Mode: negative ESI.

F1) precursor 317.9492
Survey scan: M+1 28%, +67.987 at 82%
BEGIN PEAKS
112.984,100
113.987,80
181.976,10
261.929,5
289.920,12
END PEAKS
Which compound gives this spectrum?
Reads as inorganic or metal-containing ion. Confidence 0.80. RT 1242 s. Energy setting: 25.

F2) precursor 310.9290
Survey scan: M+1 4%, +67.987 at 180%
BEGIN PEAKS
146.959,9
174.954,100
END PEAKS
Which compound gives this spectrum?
Reads as inorganic or metal-containing ion. Confidence 0.80. RT 1252 s. Energy setting: 25.

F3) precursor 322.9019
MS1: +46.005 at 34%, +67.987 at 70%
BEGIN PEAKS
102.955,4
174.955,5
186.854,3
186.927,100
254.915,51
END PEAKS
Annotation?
Reads as inorganic or metal-containing ion. Confidence 0.80. RT 1254 s. Energy setting: 25.

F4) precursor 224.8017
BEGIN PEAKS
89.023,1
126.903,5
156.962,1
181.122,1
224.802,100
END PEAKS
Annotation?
Reads as inorganic or metal-containing ion. This scan alone may not settle the call. Confidence 0.78. RT 1273 s. Energy setting: 25.

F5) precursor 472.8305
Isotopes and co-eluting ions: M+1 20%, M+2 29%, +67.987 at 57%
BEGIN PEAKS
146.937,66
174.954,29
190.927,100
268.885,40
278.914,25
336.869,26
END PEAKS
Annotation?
Reads as inorganic or metal-containing ion. Confidence 0.80. RT 1282 s. Energy setting: 25.

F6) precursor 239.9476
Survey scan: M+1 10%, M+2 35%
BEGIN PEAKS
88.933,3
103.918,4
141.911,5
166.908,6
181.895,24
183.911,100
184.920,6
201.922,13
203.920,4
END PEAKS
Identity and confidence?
Reads as inorganic or metal-containing ion. Confidence 0.80. RT 1284 s. Energy setting: 25.

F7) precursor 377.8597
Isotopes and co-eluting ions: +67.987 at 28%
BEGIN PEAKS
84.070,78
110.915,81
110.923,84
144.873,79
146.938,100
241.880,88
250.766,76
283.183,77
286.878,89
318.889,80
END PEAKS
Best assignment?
Reads as inorganic or metal-containing ion. Confidence 0.65. RT 1285 s. Energy setting: 25.

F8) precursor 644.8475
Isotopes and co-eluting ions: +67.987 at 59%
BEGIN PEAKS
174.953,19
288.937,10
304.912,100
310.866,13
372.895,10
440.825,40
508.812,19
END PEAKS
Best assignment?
Reads as inorganic or metal-containing ion. Confidence 0.80. RT 1290 s. Energy setting: 25.

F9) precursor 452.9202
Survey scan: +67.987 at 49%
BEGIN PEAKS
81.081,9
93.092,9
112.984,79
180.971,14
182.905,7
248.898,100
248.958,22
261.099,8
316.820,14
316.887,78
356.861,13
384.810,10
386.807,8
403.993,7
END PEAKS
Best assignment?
Reads as inorganic or metal-containing ion. Confidence 0.80. RT 1291 s. Energy setting: 25.

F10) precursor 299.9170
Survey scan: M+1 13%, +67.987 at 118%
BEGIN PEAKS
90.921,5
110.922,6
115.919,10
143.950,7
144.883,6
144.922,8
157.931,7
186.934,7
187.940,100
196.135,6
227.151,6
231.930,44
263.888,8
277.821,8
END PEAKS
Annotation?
Reads as inorganic or metal-containing ion. Confidence 0.80. RT 1325 s. Energy setting: 25.

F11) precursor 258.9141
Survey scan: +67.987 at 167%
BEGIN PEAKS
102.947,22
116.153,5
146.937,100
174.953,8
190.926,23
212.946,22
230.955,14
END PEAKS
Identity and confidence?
Reads as inorganic or metal-containing ion. Confidence 0.80. RT 1332 s. Energy setting: 25.

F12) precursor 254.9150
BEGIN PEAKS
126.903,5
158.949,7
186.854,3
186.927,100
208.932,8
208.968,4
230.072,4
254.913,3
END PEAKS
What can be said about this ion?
Reads as inorganic or metal-containing ion. Confidence 0.80. The spectrum may be mixed. RT 1357 s. Energy setting: 25.

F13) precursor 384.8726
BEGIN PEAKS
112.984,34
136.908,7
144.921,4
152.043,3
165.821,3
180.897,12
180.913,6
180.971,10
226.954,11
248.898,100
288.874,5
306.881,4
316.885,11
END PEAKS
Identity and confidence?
Reads as inorganic or metal-containing ion. Confidence 0.80. The spectrum may be mixed. RT 1372 s. Energy setting: 25.

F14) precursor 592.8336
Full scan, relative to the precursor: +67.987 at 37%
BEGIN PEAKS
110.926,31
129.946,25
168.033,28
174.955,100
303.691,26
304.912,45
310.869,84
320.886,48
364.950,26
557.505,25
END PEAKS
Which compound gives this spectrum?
Reads as inorganic or metal-containing ion. Confidence 0.80. RT 1389 s. Energy setting: 25.

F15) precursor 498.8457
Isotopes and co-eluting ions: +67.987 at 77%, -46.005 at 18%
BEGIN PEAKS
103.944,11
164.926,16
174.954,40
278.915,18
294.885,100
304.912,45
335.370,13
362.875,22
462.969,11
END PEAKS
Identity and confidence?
Reads as inorganic or metal-containing ion. Confidence 0.80. RT 1418 s. Energy setting: 25.

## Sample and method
Organism: Mus musculus
Mass spectrometer: Thermo Q Exactive Plus Orbitrap
Study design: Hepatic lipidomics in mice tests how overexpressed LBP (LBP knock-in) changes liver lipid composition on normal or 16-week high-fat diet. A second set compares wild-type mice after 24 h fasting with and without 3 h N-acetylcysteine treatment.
Sample: time: 16 weeks; genotype: wild type; material: liver; method: negative mode, reversed phase C18; treatment: normal diet
Data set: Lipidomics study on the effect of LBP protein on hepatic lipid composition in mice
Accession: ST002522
